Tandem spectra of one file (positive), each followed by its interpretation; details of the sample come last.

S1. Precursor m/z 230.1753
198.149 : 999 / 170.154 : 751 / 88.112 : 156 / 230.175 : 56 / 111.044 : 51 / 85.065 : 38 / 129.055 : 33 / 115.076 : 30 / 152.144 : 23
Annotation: By mass alone: 88.112 C5H14N+. It comes off at 427 s.

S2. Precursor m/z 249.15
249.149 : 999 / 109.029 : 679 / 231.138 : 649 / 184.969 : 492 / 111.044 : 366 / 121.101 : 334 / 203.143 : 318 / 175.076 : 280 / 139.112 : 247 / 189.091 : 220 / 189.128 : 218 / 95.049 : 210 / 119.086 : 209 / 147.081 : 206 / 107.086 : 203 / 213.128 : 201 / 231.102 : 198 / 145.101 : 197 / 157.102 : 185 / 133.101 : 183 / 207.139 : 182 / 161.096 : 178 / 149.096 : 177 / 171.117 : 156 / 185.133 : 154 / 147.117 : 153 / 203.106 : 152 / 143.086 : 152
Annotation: By mass alone: 171.117 C13H15+, 157.102 C12H13+, 147.117 C11H15+, 145.101 C11H13+, 143.086 C11H11+, 133.101 C10H13+, 121.101 C9H13+, 119.086 C9H11+, 107.086 C8H11+. It comes off at 431 s.

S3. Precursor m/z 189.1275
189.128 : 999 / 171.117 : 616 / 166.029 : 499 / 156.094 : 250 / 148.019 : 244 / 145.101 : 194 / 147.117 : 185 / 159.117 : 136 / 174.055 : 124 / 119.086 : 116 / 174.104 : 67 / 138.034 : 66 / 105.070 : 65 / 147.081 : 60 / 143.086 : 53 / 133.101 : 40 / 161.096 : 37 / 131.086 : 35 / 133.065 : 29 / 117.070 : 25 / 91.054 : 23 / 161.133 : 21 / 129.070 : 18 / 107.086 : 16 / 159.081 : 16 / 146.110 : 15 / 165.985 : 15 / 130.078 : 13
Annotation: By mass alone: 171.117 C13H15+, 159.117 C12H15+, 147.117 C11H15+, 145.101 C11H13+, 143.086 C11H11+, 133.101 C10H13+, 131.086 C10H11+, 119.086 C9H11+, 105.070 C8H9+. It comes off at 432 s.

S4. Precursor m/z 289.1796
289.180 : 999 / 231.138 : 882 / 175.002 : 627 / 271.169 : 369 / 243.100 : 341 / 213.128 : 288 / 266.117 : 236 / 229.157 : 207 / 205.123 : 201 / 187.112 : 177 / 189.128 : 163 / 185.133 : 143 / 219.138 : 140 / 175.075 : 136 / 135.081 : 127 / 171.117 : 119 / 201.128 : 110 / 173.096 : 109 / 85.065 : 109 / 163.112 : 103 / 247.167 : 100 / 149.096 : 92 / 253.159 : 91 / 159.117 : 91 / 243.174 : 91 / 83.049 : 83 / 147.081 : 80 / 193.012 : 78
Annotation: By mass alone: 171.117 C13H15+, 159.117 C12H15+, 83.049 C5H7O+. It comes off at 432 s.

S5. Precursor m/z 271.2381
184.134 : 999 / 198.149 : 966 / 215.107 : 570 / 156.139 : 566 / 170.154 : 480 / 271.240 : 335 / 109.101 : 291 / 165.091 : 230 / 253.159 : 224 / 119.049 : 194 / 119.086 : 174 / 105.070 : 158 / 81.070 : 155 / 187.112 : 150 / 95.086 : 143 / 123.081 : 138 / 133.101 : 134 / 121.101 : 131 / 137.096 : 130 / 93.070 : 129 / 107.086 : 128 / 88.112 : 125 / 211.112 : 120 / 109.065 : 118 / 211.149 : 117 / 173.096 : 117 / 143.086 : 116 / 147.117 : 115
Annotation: By mass alone: 156.139 C9H18NO+, 121.101 C9H13+, 109.101 C8H13+, 107.086 C8H11+, 95.086 C7H11+, 93.070 C7H9+, 88.112 C5H14N+, 81.070 C6H9+. It comes off at 437 s.

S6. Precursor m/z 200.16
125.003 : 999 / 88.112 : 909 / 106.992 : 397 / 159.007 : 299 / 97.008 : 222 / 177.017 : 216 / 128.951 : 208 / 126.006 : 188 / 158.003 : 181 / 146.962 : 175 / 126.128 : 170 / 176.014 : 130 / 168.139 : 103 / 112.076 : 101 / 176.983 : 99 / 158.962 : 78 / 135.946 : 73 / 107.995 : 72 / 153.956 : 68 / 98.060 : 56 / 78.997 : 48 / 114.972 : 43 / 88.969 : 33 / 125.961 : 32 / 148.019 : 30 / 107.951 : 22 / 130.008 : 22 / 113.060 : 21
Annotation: Unassigned. It comes off at 437 s.

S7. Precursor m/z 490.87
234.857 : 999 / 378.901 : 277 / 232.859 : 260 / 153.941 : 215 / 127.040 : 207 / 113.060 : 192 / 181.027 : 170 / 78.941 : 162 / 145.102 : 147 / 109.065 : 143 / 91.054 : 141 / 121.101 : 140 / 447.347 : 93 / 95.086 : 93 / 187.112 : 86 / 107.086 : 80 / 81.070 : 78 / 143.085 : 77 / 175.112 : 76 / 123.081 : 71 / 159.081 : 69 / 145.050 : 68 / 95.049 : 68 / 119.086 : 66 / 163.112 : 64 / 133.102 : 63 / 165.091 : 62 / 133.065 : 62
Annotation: By mass alone: 163.112 C11H15O+, 145.102 C11H13+, 143.085 C11H11+, 133.102 C10H13+, 127.040 C6H7O3+, 121.101 C9H13+, 119.086 C9H11+, 107.086 C8H11+, 95.086 C7H11+, 91.054 C7H7+, 81.070 C6H9+. It comes off at 439 s.

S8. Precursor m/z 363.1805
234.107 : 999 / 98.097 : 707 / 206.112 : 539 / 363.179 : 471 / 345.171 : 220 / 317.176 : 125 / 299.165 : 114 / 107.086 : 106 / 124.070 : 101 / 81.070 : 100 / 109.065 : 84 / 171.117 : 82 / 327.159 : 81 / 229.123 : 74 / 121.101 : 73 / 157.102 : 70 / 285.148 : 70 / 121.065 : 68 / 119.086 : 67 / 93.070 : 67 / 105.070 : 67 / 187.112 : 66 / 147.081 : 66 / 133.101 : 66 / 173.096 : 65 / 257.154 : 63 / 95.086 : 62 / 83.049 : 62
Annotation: By mass alone: 171.117 C13H15+, 157.102 C12H13+, 133.101 C10H13+, 121.101 C9H13+, 119.086 C9H11+, 107.086 C8H11+, 105.070 C8H9+, 98.097 C6H12N+, 95.086 C7H11+, 93.070 C7H9+, 83.049 C5H7O+, 81.070 C6H9+. It comes off at 440 s.

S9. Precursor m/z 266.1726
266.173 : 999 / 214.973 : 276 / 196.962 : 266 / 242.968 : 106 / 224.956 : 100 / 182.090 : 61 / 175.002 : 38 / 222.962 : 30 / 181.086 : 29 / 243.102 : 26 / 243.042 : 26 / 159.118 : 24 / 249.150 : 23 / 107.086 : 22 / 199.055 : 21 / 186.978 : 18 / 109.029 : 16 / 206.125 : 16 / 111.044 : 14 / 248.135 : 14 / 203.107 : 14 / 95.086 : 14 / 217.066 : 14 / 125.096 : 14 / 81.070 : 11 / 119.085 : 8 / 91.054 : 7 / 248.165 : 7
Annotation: By mass alone: 95.086 C7H11+. It comes off at 441 s.

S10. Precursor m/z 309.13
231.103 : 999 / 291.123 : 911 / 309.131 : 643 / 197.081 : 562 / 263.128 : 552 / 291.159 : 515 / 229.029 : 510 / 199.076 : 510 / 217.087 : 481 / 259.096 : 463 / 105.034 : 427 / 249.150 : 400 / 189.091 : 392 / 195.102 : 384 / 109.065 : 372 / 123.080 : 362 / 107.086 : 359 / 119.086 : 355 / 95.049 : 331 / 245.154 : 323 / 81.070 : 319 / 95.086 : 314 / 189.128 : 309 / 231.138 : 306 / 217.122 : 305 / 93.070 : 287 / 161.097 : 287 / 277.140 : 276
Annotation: By mass alone: 119.086 C9H11+, 107.086 C8H11+, 95.086 C7H11+, 93.070 C7H9+, 81.070 C6H9+. It comes off at 441 s.

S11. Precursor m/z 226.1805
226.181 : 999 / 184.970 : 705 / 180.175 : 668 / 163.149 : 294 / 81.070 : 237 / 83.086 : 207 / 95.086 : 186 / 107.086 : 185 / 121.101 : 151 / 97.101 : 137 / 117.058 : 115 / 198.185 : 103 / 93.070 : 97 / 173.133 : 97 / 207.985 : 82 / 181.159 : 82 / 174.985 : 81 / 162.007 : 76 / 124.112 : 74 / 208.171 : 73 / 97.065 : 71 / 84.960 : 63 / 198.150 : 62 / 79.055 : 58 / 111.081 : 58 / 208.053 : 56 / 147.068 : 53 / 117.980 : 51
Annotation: By mass alone: 163.149 C12H19+, 124.112 C8H14N+, 121.101 C9H13+, 107.086 C8H11+, 97.101 C7H13+, 95.086 C7H11+, 93.070 C7H9+, 83.086 C6H11+, 81.070 C6H9+, 79.055 C6H7+. It comes off at 442 s.

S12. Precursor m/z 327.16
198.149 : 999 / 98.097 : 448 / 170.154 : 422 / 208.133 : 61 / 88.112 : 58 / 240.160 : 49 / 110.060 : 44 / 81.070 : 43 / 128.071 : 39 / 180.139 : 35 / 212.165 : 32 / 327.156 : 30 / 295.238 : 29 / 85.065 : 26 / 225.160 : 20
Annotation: By mass alone: 98.097 C6H12N+, 88.112 C5H14N+. It comes off at 443 s.

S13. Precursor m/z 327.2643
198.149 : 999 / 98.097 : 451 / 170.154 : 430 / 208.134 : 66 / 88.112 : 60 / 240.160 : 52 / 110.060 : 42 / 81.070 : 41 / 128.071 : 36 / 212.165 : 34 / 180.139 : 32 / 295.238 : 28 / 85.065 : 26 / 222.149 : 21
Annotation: By mass alone: 98.097 C6H12N+, 88.112 C5H14N+. It comes off at 443 s.

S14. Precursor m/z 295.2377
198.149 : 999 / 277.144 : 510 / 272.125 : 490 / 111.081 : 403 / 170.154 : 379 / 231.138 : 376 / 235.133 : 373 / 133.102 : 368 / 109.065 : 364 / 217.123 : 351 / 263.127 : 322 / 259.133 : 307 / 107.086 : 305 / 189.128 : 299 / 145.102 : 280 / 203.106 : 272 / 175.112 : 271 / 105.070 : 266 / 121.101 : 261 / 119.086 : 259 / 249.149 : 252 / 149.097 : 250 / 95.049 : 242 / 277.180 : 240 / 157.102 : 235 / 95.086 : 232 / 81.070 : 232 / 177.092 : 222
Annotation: By mass alone: 149.097 C10H13O+, 133.102 C10H13+, 121.101 C9H13+, 119.086 C9H11+, 107.086 C8H11+, 105.070 C8H9+, 95.086 C7H11+, 81.070 C6H9+. It comes off at 444 s.

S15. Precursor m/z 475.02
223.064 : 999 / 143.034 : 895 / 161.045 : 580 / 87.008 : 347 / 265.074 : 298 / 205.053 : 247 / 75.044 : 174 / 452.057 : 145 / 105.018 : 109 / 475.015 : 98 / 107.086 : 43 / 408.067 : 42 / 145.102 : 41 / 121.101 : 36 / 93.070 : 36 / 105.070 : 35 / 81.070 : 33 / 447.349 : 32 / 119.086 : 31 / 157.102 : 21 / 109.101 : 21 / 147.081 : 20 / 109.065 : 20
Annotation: By mass alone: 105.018 C3H5O4+, 87.008 C3H3O3+, 75.044 C3H7O2+. It comes off at 444 s.

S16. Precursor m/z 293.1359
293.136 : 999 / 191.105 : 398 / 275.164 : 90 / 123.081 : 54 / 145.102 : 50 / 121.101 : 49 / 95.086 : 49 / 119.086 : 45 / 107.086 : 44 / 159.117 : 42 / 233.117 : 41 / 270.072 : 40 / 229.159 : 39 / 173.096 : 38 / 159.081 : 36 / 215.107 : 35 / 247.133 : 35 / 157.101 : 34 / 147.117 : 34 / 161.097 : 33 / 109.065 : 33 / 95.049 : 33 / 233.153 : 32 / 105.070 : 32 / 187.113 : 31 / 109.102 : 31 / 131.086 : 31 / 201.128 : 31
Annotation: By mass alone: 157.101 C12H13+, 147.117 C11H15+, 131.086 C10H11+, 121.101 C9H13+, 119.086 C9H11+, 109.102 C8H13+, 107.086 C8H11+, 105.070 C8H9+, 95.086 C7H11+. It comes off at 446 s.

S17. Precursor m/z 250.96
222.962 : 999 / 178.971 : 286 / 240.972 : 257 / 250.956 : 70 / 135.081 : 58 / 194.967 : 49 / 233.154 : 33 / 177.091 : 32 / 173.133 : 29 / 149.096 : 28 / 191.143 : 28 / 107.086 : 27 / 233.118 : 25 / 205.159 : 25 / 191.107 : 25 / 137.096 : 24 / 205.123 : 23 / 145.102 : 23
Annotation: Likely inorganic or metal-containing ion. Confidence 0.80. It comes off at 447 s.

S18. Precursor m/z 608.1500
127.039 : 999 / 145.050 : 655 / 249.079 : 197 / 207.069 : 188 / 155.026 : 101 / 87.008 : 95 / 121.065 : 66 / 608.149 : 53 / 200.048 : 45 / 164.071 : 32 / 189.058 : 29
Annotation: By mass alone: 121.065 C8H9O+, 87.008 C3H3O3+. It comes off at 448 s.

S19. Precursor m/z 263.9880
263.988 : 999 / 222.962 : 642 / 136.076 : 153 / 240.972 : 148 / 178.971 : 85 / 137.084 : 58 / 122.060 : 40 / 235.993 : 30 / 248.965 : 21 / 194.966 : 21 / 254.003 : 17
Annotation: Likely inorganic or metal-containing ion. Confidence 0.80. It comes off at 449 s.

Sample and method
Source given for the study: Pseudonitzschia
MS platform: Q-Exactive
Setting: coastal seawater site
Extract: unfiltered
Material: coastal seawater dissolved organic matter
Study: Pseudonitzschia Metabolomes
